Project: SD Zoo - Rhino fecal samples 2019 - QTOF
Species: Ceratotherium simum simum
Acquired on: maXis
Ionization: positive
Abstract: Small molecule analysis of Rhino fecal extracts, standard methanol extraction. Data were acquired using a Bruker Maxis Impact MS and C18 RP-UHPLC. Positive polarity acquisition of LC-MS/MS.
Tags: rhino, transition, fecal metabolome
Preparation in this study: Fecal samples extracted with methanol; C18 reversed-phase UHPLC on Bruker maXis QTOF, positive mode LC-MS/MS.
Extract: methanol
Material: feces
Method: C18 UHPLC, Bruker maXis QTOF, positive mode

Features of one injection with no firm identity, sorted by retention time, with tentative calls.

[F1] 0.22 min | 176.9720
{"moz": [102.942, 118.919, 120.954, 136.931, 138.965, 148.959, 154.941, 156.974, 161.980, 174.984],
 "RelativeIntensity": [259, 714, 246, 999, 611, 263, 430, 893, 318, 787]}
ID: Reads as inorganic or metal-containing ion. Confidence 0.80.

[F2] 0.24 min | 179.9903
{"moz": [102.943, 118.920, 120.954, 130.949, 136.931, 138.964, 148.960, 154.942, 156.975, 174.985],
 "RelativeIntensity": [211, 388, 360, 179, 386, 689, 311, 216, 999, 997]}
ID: Reads as inorganic or metal-containing ion. Confidence 0.80.

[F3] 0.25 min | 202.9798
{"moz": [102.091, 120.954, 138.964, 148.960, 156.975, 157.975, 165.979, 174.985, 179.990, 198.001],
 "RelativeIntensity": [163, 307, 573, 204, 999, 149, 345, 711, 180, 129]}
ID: Reads as inorganic or metal-containing ion. Confidence 0.80.

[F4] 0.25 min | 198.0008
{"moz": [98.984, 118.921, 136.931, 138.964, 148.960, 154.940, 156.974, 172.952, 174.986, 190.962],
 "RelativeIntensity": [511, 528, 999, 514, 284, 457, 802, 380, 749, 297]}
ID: Reads as inorganic or metal-containing ion. Confidence 0.80.

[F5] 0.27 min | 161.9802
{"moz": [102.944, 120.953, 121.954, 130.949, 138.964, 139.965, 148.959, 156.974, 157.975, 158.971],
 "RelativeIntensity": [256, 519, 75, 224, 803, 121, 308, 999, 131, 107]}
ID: Reads as inorganic or metal-containing ion. Confidence 0.80.

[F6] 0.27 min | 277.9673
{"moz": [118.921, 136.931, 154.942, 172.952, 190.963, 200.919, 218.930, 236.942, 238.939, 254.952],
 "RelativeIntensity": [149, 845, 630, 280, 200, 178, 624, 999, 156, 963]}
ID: Reads as inorganic or metal-containing ion. Confidence 0.80.

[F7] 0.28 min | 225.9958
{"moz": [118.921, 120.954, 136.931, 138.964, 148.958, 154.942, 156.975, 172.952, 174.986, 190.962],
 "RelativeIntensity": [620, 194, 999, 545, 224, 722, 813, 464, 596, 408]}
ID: Reads as inorganic or metal-containing ion. Confidence 0.80.

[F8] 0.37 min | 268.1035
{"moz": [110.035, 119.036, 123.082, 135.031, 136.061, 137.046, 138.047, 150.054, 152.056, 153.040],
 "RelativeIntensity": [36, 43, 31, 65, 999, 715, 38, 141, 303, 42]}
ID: Losses from the precursor: C5H8O4 to 136.061. Assigned ions: 153.040 C5H5N4O2+, 152.056 C5H6N5O+, 150.054 C8H8NO2+, 119.036 C5H3N4+. Tentatively Adenosine, Nc1ncnc2c1ncn2C1OC(CO)C(O)C1O (C10H13N5O4, [M+H]+). Class: Purine nucleosides. Confidence 0.65.
Chance of each structure for C10H13N5O4 [M+H]+: Adenosine, Nc1ncnc2c1ncn2C1OC(CO)C(O)C1O (0.65); 2'-Deoxyguanosine, N=c1nc(O)c2ncn(C3CC(O)C(CO)O3)c2[nH]1 (0.03); not listed (0.32)

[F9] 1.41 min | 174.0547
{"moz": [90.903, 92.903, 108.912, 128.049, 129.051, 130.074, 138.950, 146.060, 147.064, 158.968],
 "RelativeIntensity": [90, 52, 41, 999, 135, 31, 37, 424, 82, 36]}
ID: Losses from the precursor: CO to 146.060, CH2O2 to 128.049. Fragments: 146.060 C9H8NO+, 128.049 C9H6N+. Tentatively 2-quinolinecarboxylic acid, O=C(O)c1ccc2ccccc2n1 (C10H7NO2, [M+H]+). Confidence 0.64.
Chance of each structure for C10H7NO2 [M+H]+: 2-quinolinecarboxylic acid, O=C(O)c1ccc2ccccc2n1 (0.64); not listed (0.36)

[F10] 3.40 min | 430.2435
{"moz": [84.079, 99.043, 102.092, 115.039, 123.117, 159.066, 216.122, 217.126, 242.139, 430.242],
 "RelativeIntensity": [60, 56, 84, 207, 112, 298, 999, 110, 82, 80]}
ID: Fragment formulas: 242.139 C12H20NO4+, 216.122 C10H18NO4+, 159.066 C7H11O4+, 123.117 C9H15+, 115.039 C5H7O3+, 102.092 C5H12NO+. Likely COC(=O)CCC(=O)OCCN1C(C)(C)CC(OC(=O)CCC(=O)OC)CC1(C)C (C21H35NO8, [M+H]+). Class: Carboxylic acids and derivatives. Confidence 0.78.
Chance of each structure for C21H35NO8 [M+H]+: COC(=O)CCC(=O)OCCN1C(C)(C)CC(OC(=O)CCC(=O)OC)CC1(C)C (0.78); not listed (0.22)

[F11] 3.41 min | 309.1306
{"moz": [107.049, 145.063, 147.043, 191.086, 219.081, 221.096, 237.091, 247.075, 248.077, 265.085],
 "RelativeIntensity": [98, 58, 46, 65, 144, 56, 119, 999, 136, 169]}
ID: Reads as metal adduct ion. Confidence 0.54.

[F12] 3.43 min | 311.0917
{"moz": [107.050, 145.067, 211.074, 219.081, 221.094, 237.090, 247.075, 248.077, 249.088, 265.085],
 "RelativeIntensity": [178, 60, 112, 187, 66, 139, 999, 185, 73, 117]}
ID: Losses from the precursor: CH2O2 to 265.085, CH2O2 + H2O to 247.075, C2H2O3 to 237.090. Fragments: 247.075 C17H11O2+, 219.081 C16H11O+. C18H15O5+; most likely C18H14O5 as [M+H]+. No structure assigned. Confidence 0.88.

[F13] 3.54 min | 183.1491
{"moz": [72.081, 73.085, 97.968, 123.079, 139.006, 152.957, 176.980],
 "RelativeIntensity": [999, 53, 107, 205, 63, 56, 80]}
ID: Small ions: 72.081 C4H10N+. Formula candidates: C10H19N2O+ 0.46. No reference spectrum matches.

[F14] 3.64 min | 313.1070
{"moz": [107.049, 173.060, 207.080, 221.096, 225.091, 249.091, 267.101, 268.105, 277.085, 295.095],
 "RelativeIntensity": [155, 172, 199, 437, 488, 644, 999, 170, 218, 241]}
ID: Losses from the precursor: 2 H2O to 277.085, CH2O2 to 267.101, CH2O2 + H2O to 249.091. Peaks explained: 267.101 C17H15O3+, 249.091 C17H13O2+, 225.091 C15H13O2+, 221.096 C16H13O+. C18H17O5+; most likely C18H16O5 as [M+H]+. No structure assigned. Confidence 0.90.

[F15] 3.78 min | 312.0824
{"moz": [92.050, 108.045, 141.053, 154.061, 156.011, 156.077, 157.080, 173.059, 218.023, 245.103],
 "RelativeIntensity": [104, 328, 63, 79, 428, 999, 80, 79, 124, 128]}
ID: Tentatively Sulfadimethoxine, COc1cc(NS(=O)(=O)c2ccc(N)cc2)nc(OC)n1 (C12H14N4O4S, [M+H]+). The selected precursor is its M+1 isotope peak. Confidence 0.59.

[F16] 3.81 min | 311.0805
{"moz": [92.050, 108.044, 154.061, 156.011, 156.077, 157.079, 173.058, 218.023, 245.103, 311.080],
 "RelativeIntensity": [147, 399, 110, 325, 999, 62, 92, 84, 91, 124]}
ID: Fragment formulas: 156.077 C6H10N3O2+, 156.011 C6H6NO2S+, 108.044 C6H6NO+. Likely Sulfadimethoxine, COc1cc(NS(=O)(=O)c2ccc(N)cc2)nc(OC)n1 (C12H14N4O4S, [M+H]+). Class: Benzene and substituted derivatives. Confidence 0.79.
Chance of each structure for C12H14N4O4S [M+H]+: Sulfadimethoxine, COc1cc(NS(=O)(=O)c2ccc(N)cc2)nc(OC)n1 (0.79); sulphamoprine, COc1cc(OC)nc(NS(=O)(=O)c2ccc(N)cc2)n1 (0.09); Sulfadoxine, COc1ncnc(NS(=O)(=O)c2ccc(N)cc2)c1OC (0.05); not listed (0.07)

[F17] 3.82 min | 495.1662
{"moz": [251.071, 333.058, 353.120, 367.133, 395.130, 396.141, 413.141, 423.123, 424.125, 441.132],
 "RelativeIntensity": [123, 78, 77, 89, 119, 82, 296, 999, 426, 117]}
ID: Losses from the precursor: 3 H2O to 441.132. Ion formula probably C27H27O9+. Another ion of the same compound would help confirm this. Confidence 0.70.

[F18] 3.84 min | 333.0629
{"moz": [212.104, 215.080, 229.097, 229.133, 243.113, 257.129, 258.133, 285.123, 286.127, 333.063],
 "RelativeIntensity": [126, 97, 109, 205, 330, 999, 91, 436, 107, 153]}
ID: The ion is C12H14N4NaO4S+. Another ion of the same compound would help confirm this. Much of the strong signal is not assigned to this ion.

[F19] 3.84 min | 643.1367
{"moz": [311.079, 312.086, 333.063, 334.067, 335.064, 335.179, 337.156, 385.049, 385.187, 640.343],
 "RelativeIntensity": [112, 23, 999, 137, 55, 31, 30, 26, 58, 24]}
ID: Ion formula probably C24H28N8NaO8S2+. Confidence 0.79.

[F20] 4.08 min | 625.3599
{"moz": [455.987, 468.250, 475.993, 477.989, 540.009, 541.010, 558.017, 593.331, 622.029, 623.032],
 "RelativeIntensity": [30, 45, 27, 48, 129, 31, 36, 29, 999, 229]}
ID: Ion formula probably C34H49N4O7+. A better scan would help confirm this. Much of the strong signal is not assigned to this ion.

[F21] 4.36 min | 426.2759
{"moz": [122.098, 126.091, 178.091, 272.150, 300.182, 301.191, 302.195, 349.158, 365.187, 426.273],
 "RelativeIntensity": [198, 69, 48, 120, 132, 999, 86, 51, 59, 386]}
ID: Peaks explained: 301.191 C18H25N2O2+, 122.098 C8H12N+. Ion formula probably C25H36N3O3+. Confidence 0.69.

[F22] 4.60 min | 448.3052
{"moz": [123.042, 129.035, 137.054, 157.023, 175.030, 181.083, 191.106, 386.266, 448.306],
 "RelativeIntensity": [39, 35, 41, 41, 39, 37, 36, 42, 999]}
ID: Ion formula probably C26H42NO5+. A better scan would help confirm this.

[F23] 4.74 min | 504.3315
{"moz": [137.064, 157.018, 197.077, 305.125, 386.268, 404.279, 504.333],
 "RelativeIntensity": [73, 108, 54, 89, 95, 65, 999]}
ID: Ion formula probably C27H47NNaO6+. A better scan would help confirm this. Confidence 0.67.

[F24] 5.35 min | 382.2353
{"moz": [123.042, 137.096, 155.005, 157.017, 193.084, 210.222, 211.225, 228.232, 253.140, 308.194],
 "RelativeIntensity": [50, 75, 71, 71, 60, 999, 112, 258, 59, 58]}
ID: Peaks explained: 228.232 C14H30NO+, 210.222 C14H28N+, 137.096 C9H13O+. Ion formula probably C17H37NO6P+. Confidence 0.66.

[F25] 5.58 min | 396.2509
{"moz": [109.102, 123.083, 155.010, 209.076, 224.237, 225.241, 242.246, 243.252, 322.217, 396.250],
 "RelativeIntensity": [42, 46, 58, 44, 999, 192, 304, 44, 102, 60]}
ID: Fragments: 322.217 C15H33NO4P+, 242.246 C15H32NO+, 224.237 C15H30N+. C18H39NO6P+; most likely C18H38NO6P as [M+H]+. No structure assigned. Confidence 0.79.

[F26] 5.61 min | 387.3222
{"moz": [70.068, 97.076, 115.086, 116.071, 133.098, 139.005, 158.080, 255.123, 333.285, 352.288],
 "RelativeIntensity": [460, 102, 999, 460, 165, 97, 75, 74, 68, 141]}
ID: Fragment formulas: 133.098 C5H13N2O2+, 116.071 C5H10NO2+, 115.086 C5H11N2O+, 97.076 C5H9N2+. Tentatively 3-hydroxyhexadecanoyl ornithine, CCCCCCCCCCCCCC(O)CC(=O)NC(CCCN)C(=O)O or a related isomer (C21H42N2O4, [M+H]+). Confidence 0.58.
Chance of each structure for C21H42N2O4 [M+H]+: 3-hydroxyhexadecanoyl ornithine, CCCCCCCCCCCCCC(O)CC(=O)NC(CCCN)C(=O)O (0.28); not listed (0.72)

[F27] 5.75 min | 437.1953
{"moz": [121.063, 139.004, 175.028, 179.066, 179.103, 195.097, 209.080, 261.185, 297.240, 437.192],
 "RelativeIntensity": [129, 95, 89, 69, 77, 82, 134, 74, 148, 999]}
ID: Ion formula probably C24H30NaO6+. A better scan would help confirm this.

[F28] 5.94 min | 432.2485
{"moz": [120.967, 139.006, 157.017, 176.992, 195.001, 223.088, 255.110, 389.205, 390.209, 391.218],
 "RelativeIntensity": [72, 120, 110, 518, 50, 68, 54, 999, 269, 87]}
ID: Probably LPE O-14:1, C19H40NO6P, as [M+Na]+. Confidence 0.86.

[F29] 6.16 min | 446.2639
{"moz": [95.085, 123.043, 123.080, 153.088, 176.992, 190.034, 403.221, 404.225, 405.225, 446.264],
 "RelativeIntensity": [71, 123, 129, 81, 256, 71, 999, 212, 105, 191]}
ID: Fragments: 403.221 C18H37NaO6P+, 176.992 C3H7NaO5P+, 123.080 C8H11O+. A weak lead: LPE O-15:1, C20H42NO6P, [M+Na]+. Confidence 0.79.

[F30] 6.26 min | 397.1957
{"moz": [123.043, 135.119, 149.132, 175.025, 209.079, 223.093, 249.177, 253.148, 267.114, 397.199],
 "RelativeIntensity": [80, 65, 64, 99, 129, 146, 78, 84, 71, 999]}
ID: Ion formula probably C22H30NaO5+. A better scan would help confirm this. Confidence 0.63.

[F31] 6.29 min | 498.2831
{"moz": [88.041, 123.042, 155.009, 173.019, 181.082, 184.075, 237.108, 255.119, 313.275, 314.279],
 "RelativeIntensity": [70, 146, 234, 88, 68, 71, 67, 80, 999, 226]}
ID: The ion is C22H45NO9P+. Class: Glycerophospholipids. A better scan would help confirm this. Confidence 0.93.

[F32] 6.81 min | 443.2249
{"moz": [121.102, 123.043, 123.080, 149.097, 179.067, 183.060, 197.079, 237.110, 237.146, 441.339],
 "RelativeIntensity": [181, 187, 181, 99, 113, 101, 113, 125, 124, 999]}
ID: Small ions: 149.097 C10H13O+, 121.102 C9H13+. No formula scored well. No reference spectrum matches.

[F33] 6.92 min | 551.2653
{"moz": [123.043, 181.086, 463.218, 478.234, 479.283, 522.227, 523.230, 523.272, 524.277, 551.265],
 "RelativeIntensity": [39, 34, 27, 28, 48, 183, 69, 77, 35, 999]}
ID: Losses from the precursor: CO to 523.272. Ion formula probably C33H35N4O4+. A better scan would help confirm this. Confidence 0.70.
Chance of each structure for C33H34N4O4 [M+H]+: CCCC1=C(C)c2cc3nc(cc4[nH]c(cc5[nH]c6c(c1n2)C(=O)OC(=O)c6c5C)C(CC)C4C)C(C(C)=O)=C3C (0.12); CCC1=C(C)C2=NC1=CC1=NC3=C(C(=O)OC(=O)C3=C1C)C1=NC(=CC3=NC(=C2)C(CC)=C3C)C(C)C1CCCO (in silico) (0.03); not listed (0.85)

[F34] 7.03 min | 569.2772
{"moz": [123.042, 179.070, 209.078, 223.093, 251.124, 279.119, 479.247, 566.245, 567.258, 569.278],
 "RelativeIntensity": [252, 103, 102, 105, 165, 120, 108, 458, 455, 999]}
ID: Ion formula probably C33H37N4O5+. A better scan would help confirm this. Confidence 0.73.
